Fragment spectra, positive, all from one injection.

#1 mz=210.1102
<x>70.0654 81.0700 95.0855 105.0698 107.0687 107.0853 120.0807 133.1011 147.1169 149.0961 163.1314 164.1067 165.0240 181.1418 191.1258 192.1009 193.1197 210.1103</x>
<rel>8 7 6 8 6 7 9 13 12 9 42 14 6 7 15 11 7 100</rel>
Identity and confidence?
The ion is C9H17NNaO3+. This ion alone may not settle the call. tR 1.9 min.

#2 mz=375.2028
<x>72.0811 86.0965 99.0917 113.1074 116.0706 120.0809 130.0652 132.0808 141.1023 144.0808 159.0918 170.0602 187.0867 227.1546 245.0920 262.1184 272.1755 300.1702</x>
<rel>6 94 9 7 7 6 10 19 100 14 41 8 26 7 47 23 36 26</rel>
<ann>"C4H10N+" "C5H12N+" "C5H11N2+" "C6H13N2+" "C5H10NO2+" "C8H10N+" "C9H8N+" "C9H10N+" "C7H13N2O+" "C10H10N+" "C10H11N2+" "C11H8NO+" "C11H11N2O+" "C15H19N2+" "C13H13N2O3+" "C13H16N3O3+" "C16H22N3O+" "C17H22N3O2+ (loss of C2H5NO2)"</ann>
Which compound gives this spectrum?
Tentatively CCC(C)C(N)C(=O)NC(Cc1c[nH]c2ccccc12)C(=O)NCC(=O)O or a related isomer (C19H26N4O4, [M+H]+). Class: Polypeptides. (p = 0.52). tR 1.9 min.
Structure candidates for C19H26N4O4 [M+H]+, most likely first: 0.30 CC(C)CC(N)C(=O)NC(Cc1c[nH]c2ccccc12)C(=O)NCC(=O)O | 0.08 CCC(C)C(N)C(=O)NC(Cc1c[nH]c2ccccc12)C(=O)NCC(=O)O | 0.62 something else

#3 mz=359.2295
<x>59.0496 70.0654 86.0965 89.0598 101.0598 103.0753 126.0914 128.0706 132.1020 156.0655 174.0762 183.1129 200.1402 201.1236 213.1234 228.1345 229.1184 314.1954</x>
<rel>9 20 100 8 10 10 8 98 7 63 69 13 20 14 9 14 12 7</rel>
<ann>"C3H7O+" "C4H8N+" "C5H12N+" "C4H9O2+" "C5H9O2+" "C5H11O2+" "C7H12NO+" "C6H10NO2+" "C6H14NO2+" "C7H10NO3+" "C7H12NO4+" "C9H15N2O2+" "C9H18N3O2+" "C9H17N2O3+" "C10H17N2O3+" "C10H18N3O3+" "C10H17N2O4+" ""</ann>
Annotation?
Likely formula C16H30N4O5 ([M+H]+, ion C16H31N4O5+). This scan alone may not settle the call. (p = 0.85). tR 1.9 min.

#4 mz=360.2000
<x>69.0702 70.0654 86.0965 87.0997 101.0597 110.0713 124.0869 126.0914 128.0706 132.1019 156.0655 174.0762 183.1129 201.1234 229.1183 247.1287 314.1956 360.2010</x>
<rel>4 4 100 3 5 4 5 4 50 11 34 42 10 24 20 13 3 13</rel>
<ann>"" "C4H8N+" "C5H12N+" "" "C5H9O2+" "" "" "" "C6H10NO2+" "C6H14NO2+" "C7H10NO3+" "C7H12NO4+" "" "" "" "" "" "C17H30NO7+ precursor"</ann>
What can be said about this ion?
Likely formula C17H29NO7 ([M+H]+, ion C17H30NO7+). This scan alone may not settle the call. (p = 0.78). tR 2.0 min.

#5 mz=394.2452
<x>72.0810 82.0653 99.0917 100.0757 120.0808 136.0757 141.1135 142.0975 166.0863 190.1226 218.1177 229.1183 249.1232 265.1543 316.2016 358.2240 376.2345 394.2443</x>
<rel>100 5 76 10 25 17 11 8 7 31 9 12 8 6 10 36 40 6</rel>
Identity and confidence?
Neutral losses: H2O to 376.2345, 2 H2O to 358.2240. Candidate ion formulas, none certain: C19H32N5O4+ (score 0.80, explains 97%). The first would be C19H31N5O4 as [M+H]+. If C19H32N5O4+: fragments: 376.2345 C19H30N5O3+, 358.2240 C19H28N5O2+, 316.2016 C18H26N3O2+, 265.1543 C14H21N2O3+, 249.1232 C13H17N2O3+, 229.1183 C10H17N2O4+, 218.1177 C13H16NO2+, 190.1226 C12H16NO+, 166.0863 C9H12NO2+, 142.0975 C6H12N3O+, 141.1135 C6H13N4+, 136.0757 C8H10NO+, 120.0808 C8H10N+, 100.0757 C5H10NO+, 99.0917 C5H11N2+, 82.0653 C5H8N+, 72.0810 C4H10N+. tR 2.0 min.

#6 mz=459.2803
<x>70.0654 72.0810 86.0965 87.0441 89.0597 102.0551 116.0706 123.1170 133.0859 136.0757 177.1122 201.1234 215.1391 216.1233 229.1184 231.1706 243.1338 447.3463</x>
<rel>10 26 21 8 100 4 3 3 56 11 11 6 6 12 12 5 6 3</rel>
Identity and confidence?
By mass alone: 136.0757 C8H10NO+, 133.0859 C6H13O3+, 89.0597 C4H9O2+, 87.0441 C4H7O2+, 86.0965 C5H12N+, 72.0810 C4H10N+, 70.0654 C4H8N+. Commonly read as 133.0859 (polyethylene glycol unit), 89.0597 (polyethylene glycol unit), 86.0965 (leucine or isoleucine immonium), though other structures fit. Candidate ion formulas, none certain: C21H39N4O7+ (score 0.11, explains 95%). tR 2.0 min.

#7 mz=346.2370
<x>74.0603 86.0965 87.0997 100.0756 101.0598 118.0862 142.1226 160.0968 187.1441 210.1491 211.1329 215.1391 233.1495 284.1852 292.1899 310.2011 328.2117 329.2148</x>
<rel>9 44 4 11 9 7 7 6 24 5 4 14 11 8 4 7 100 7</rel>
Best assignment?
Best ion formula, uncertain: C21H32NO3+. Much of the strong signal is not assigned to this ion. tR 2.0 min.

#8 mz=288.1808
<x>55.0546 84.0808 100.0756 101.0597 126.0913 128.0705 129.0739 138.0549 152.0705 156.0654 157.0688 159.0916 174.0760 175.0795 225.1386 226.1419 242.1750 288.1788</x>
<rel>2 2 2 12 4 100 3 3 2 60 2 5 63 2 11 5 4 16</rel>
<ann>"" "" "" "C5H9O2+" "" "C6H10NO2+" "" "" "" "C7H10NO3+" "" "" "C7H12NO4+" "" "" "" "" "C14H26NO5+ precursor"</ann>
Annotation?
Likely formula C14H25NO5 ([M+H]+, ion C14H26NO5+). Class: Carboxylic acids and derivatives. (p = 0.90). tR 2.0 min.

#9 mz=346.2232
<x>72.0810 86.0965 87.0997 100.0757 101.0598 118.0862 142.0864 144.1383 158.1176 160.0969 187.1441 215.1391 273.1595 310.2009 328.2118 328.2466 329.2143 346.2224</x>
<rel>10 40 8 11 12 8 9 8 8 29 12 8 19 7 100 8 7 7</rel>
<ann>"C4H10N+" "C5H12N+" "" "C5H10NO+" "C5H9O2+" "C5H12NO2+" "C7H12NO2+" "C8H18NO+" "C8H16NO2+" "C7H14NO3+" "" "" "" "C17H28NO4+ (loss of 2 H2O)" "C17H30NO5+ (loss of H2O)" "" "" "C17H32NO6+ precursor"</ann>
Identity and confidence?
Best ion formula, uncertain: C17H32NO6+. This scan alone may not settle the call. (p = 0.72). tR 2.0 min.

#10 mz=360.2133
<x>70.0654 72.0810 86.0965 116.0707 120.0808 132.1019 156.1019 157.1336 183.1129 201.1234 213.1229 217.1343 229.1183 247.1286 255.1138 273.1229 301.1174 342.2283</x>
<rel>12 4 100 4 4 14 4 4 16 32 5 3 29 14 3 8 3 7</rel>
<ann>"C4H8N+" "C4H10N+" "C5H12N+" "" "" "C6H14NO2+" "" "" "C9H15N2O2+" "C9H17N2O3+" "C10H17N2O3+" "" "C10H17N2O4+" "C10H19N2O5+" "" "" "" ""</ann>
What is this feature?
Tentatively Leu-Asp-Ile, CCC(C)C(NC(=O)C(CC(=O)O)NC(=O)C(N)CC(C)C)C(=O)O or a related isomer (C16H29N3O6, [M+H]+). (p = 0.51). tR 2.0 min.
Structure candidates for C16H29N3O6 [M+H]+, most likely first: 0.13 Ile-Asp-Ile, CCC(C)C(N)C(=O)NC(CC(=O)O)C(=O)NC(C(=O)O)C(C)CC | 0.08 Leu-Asp-Ile, CCC(C)C(NC(=O)C(CC(=O)O)NC(=O)C(N)CC(C)C)C(=O)O | 0.06 Ile-Asp-Leu, CCC(C)C(N)C(=O)NC(CC(=O)O)C(=O)NC(CC(C)C)C(=O)O | 0.06 Leu-Asp-Leu, CC(C)CC(N)C(=O)NC(CC(=O)O)C(=O)NC(CC(C)C)C(=O)O | 0.67 something else

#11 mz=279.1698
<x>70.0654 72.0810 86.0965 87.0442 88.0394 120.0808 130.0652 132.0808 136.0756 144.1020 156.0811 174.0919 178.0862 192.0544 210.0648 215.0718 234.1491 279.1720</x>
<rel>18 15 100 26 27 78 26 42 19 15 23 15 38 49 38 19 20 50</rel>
<ann>"C4H8N+" "C4H10N+" "C5H12N+" "C4H7O2+" "C3H6NO2+" "C8H10N+" "C9H8N+" "C9H10N+" "C8H10NO+" "C7H14NO2+" "" "C11H12NO+" "C10H12NO2+" "" "" "" "C14H20NO2+ (loss of CH3NO)" "C15H23N2O3+ precursor"</ann>
What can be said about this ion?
Likely formula C15H22N2O3 ([M+H]+, ion C15H23N2O3+). (p = 0.80). tR 2.0 min.

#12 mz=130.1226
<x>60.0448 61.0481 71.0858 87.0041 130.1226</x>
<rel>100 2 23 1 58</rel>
<ann>"C2H6NO+ (loss of C5H10)" "" "C5H11+ (loss of C2H5NO)" "" "C7H16NO+ precursor"</ann>
Best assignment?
Likely formula C7H15NO ([M+H]+, ion C7H16NO+). (p = 0.87). tR 2.0 min.
Structure candidates for C7H15NO [M+H]+, most likely first: 0.12 N-(3-Methylbutyl)acetamide, CC(=O)NCCC(C)C | 0.05 2-(pentan-2-ylamino)acetaldehyde, CCCC(C)NCC=O | 0.03 2-(pentan-3-ylamino)acetaldehyde, CCC(CC)NCC=O | 0.80 something else

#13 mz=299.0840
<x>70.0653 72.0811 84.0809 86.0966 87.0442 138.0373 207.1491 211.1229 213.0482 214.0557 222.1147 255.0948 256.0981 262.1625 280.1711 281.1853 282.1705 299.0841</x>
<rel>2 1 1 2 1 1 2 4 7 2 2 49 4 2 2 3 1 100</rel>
<ann>"" "" "" "" "" "" "" "C14H15N2+ (loss of C2O2S)" "C12H9N2S+ (loss of C4H6O2)" "" "" "C15H15N2S+ (loss of CO2)" "" "" "" "" "" "C16H15N2O2S+ precursor"</ann>
What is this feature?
Best ion formula, uncertain: C16H15N2O2S+. (p = 0.72). tR 2.1 min.

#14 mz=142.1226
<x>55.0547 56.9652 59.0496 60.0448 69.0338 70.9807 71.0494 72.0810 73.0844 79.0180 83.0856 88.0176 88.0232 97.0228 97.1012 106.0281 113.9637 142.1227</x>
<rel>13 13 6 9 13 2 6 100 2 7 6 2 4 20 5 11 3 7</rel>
<ann>"C4H7+ (loss of C4H9NO)" "" "C3H7O+ (loss of C5H9N)" "C2H6NO+ (loss of C6H10)" "C4H5O+ (loss of C4H11N)" "" "C4H7O+ (loss of C4H9N)" "C4H10N+ (loss of C4H6O)" "" "" "C6H11+ (loss of C2H5NO)" "" "" "" "C7H13+ (loss of CH3NO)" "" "" "C8H16NO+ precursor"</ann>
What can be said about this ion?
Likely formula C8H15NO ([M+H]+, ion C8H16NO+). (p = 0.78). tR 2.1 min.

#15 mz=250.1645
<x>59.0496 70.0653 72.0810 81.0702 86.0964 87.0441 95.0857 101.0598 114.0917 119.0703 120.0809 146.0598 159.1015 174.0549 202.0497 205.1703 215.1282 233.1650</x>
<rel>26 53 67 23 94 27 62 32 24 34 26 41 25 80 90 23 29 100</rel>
<ann>"C3H7O+" "" "" "C6H9+" "" "C4H7O2+" "C7H11+" "C5H9O2+" "" "C5H11O3+" "" "" "C8H15O3+ (loss of C3H9NO2)" "" "" "" "C11H19O4+ (loss of H2O + NH3)" ""</ann>
What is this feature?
Best ion formula, uncertain: C11H24NO5+. This scan alone may not settle the call. (p = 0.81). tR 2.1 min.

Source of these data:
Source given for the study: environmental samples
MS platform: Q Exactive
Preparation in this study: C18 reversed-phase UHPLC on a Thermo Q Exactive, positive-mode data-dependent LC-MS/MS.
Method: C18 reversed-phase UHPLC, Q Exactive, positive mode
Dataset: EMP 500 Metabolomics
